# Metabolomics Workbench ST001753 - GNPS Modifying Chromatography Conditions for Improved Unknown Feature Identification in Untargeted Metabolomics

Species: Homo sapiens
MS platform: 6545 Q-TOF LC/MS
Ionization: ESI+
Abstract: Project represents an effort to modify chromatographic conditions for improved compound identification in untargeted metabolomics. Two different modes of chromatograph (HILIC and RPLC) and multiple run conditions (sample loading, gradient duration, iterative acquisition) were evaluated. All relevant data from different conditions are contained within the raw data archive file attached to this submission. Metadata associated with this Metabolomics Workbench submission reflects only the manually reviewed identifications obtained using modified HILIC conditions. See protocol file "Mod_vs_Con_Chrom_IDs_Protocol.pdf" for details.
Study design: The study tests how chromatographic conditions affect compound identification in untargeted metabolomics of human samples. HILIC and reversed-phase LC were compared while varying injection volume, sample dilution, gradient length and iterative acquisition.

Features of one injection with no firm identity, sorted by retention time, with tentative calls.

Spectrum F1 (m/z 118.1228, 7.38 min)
	44.0501 66 = C2H6N+ (loss of C4H10O)
	45.0343 36 = C2H5O+ (loss of C4H11N)
	46.0651 6 = C2H8N+ (loss of C4H8O)
	58.0653 58 = C3H8N+ (loss of C3H8O)
	59.0735 100
	72.0811 55 = C4H10N+ (loss of C2H6O)
	72.9368 17
	74.0964 27 = C4H12N+ (loss of C2H4O)
	100.1122 39 = C6H14N+ (loss of H2O)
	118.1226 16 = C6H16NO+ precursor
[M+H]+ of C6H15NO, probably N,N-Diethylethanolamine, CCN(CC)CCO. Class: Organonitrogen compounds.
Candidates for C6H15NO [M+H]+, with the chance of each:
- N,N-Diethylethanolamine, CCN(CC)CCO (0.79)
- something else (0.21)

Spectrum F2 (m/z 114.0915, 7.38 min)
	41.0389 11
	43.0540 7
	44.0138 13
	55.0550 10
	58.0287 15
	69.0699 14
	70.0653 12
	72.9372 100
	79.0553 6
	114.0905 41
C6H12NO+; most likely C6H11NO as [M+H]+. No structure assigned.

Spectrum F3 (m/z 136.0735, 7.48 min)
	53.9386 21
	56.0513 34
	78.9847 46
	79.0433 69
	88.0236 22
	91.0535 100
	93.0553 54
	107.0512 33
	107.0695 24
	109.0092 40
The ion is C6H11NNaO+. This ion alone may not settle the call. Some main peaks are unassigned, so the spectrum may be mixed.

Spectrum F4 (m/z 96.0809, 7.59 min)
	41.0394 80 = C3H5+ (loss of C3H5N)
	42.0337 32 = C2H4N+ (loss of C4H6)
	53.9395 23
	54.9458 25
	55.0549 70 = C4H7+ (loss of C2H3N)
	77.0382 100
	79.0549 47 = C6H7+ (loss of NH3)
	80.0484 34 = C5H6N+ (loss of CH4)
	94.0651 27
	96.0811 81 = C6H10N+ precursor
The ion is C6H10N+.

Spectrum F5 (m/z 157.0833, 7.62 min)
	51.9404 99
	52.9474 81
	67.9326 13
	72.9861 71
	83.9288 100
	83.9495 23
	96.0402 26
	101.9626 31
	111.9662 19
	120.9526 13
Likely inorganic or metal-containing ion.

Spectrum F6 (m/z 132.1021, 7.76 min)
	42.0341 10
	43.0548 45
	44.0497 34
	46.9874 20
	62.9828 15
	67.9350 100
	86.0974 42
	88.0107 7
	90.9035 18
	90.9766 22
C6H14NO2+; most likely C6H13NO2 as [M+H]+. No structure assigned. Some main peaks are unassigned, so the spectrum may be mixed.

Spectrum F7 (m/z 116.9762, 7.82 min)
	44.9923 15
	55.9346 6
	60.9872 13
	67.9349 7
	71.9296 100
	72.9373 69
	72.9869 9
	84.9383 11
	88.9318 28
Likely inorganic or metal-containing ion.

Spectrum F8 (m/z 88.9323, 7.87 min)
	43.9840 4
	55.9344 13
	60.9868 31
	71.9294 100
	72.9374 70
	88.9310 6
Likely inorganic or metal-containing ion.

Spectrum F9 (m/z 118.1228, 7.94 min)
	44.0502 69 = C2H6N+ (loss of C4H10O)
	45.0340 18 = C2H5O+ (loss of C4H11N)
	46.0655 7 = C2H8N+ (loss of C4H8O)
	58.0655 77 = C3H8N+ (loss of C3H8O)
	59.0734 100
	72.0812 61 = C4H10N+ (loss of C2H6O)
	72.9359 9
	74.0967 25 = C4H12N+ (loss of C2H4O)
	100.1122 34 = C6H14N+ (loss of H2O)
	118.1226 24 = C6H16NO+ precursor
[M+H]+ of C6H15NO, probably N,N-Diethylethanolamine, CCN(CC)CCO. Class: Organonitrogen compounds.
Candidates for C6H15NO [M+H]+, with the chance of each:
- N,N-Diethylethanolamine, CCN(CC)CCO (0.80)
- something else (0.20)

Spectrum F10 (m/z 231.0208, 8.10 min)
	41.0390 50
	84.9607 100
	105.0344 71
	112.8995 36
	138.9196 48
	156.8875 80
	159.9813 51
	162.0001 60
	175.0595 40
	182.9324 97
No formula scored well. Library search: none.

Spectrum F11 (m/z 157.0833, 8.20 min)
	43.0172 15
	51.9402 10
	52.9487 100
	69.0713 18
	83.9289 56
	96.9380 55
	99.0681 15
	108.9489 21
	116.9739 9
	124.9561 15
Likely inorganic or metal-containing ion.

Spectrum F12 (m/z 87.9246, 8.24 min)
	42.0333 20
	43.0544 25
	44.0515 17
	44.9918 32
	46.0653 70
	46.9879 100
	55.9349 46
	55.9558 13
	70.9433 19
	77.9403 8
Likely inorganic or metal-containing ion. A better scan would help confirm this.

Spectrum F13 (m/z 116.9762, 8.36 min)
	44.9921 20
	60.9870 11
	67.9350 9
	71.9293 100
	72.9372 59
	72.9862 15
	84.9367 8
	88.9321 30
Likely inorganic or metal-containing ion.

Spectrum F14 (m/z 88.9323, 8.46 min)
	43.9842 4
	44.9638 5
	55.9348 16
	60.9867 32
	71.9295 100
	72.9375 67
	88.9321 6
Likely inorganic or metal-containing ion.

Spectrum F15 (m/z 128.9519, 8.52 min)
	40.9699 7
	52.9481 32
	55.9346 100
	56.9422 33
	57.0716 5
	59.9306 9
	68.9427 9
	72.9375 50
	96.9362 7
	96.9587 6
Likely inorganic or metal-containing ion.

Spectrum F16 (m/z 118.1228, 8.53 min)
	44.0500 63 = C2H6N+ (loss of C4H10O)
	45.0341 30 = C2H5O+ (loss of C4H11N)
	46.0654 10 = C2H8N+ (loss of C4H8O)
	58.0654 62 = C3H8N+ (loss of C3H8O)
	59.0731 100
	72.0810 54 = C4H10N+ (loss of C2H6O)
	72.9377 7
	74.0965 12 = C4H12N+ (loss of C2H4O)
	100.1118 39 = C6H14N+ (loss of H2O)
	118.1224 23 = C6H16NO+ precursor
[M+H]+ of C6H15NO, probably N,N-Diethylethanolamine, CCN(CC)CCO. Class: Organonitrogen compounds.
Candidates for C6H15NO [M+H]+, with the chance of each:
- N,N-Diethylethanolamine, CCN(CC)CCO (0.80)
- something else (0.20)

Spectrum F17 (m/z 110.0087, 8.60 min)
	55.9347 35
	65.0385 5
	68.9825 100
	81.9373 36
Likely inorganic or metal-containing ion.

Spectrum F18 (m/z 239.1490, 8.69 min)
	45.0343 100 = C2H5O+
	85.1014 5 = C6H13+
	89.0601 31 = C4H9O2+
	150.9132 6
	155.0275 5
	165.8934 7
	183.8752 5
	193.9071 5
	220.8983 8
Best ion formula, uncertain: C10H23O6+. The call may need more than this one scan.
Candidates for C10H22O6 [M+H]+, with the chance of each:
- pentaethylene glycol, OCCOCCOCCOCCOCCO (0.27)
- something else (0.73)

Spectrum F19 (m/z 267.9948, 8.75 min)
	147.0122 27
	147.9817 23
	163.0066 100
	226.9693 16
Candidate ion formulas, none certain: C7H10NO6S2+, score 0.18. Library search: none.

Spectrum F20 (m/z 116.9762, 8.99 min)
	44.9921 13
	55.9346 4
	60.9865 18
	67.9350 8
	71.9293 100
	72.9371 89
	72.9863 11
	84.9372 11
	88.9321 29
Likely inorganic or metal-containing ion.

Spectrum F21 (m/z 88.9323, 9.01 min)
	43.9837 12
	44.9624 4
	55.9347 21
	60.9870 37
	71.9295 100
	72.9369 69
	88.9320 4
Likely inorganic or metal-containing ion.

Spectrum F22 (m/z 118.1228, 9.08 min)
	44.0501 73 = C2H6N+ (loss of C4H10O)
	45.0342 21 = C2H5O+ (loss of C4H11N)
	46.0654 6 = C2H8N+ (loss of C4H8O)
	58.0655 68 = C3H8N+ (loss of C3H8O)
	59.0732 100
	72.0813 57 = C4H10N+ (loss of C2H6O)
	72.9368 13
	74.0966 19 = C4H12N+ (loss of C2H4O)
	100.1121 34 = C6H14N+ (loss of H2O)
	118.1221 19 = C6H16NO+ precursor
[M+H]+ of C6H15NO, probably N,N-Diethylethanolamine, CCN(CC)CCO. Class: Organonitrogen compounds.
Candidates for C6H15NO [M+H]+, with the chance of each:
- N,N-Diethylethanolamine, CCN(CC)CCO (0.80)
- something else (0.20)

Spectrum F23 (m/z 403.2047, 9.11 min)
	70.0643 5 = C4H8N+
	87.0553 9 = C3H7N2O+
	158.0919 7 = C6H12N3O2+
	175.1171 22
	212.0649 10
	229.0929 6 = C8H13N4O4+
	335.0962 5
	352.1251 6
	386.1763 17 = C14H24N7O6+ (loss of NH3)
	403.2037 100 = C14H27N8O6+ precursor
[M+H]+ of C14H26N8O6; a weak lead is Asn-Asn-Arg, NC(=O)CC(N)C(=O)NC(CC(N)=O)C(=O)NC(CCCN=C(N)N)C(=O)O or something close to it. Class: Polypeptides.
Candidates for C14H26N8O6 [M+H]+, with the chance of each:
- Asn-Asn-Arg, NC(=O)CC(N)C(=O)NC(CC(N)=O)C(=O)NC(CCCN=C(N)N)C(=O)O (0.56)
- something else (0.44)

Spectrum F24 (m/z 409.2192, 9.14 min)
	110.0697 19
	166.0590 15
	208.0658 8
	225.0966 100 = C9H13N4O3+
	296.1345 92 = C12H18N5O4+
	297.1324 8
	319.7280 11
	350.1847 10 = C16H24N5O4+ (loss of C2H5NO)
	365.1530 8
	381.2169 9
Best ion formula, uncertain: C18H29N6O5+.

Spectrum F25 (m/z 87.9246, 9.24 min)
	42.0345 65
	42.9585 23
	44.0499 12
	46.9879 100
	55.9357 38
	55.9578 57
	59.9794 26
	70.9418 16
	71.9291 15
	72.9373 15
Likely inorganic or metal-containing ion.

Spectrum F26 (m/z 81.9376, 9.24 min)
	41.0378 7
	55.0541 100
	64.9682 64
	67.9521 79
Likely inorganic or metal-containing ion. A better scan would help confirm this.

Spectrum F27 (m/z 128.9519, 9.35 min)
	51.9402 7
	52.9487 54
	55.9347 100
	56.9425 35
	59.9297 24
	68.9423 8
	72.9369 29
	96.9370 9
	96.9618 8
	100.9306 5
Likely inorganic or metal-containing ion.

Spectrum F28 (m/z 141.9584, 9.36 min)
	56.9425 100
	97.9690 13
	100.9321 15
Likely inorganic or metal-containing ion.

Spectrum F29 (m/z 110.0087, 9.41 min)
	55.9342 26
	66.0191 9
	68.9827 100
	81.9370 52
Likely inorganic or metal-containing ion.

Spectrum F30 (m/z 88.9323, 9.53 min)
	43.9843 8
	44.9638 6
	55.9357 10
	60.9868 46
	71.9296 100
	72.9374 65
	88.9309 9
Likely inorganic or metal-containing ion.
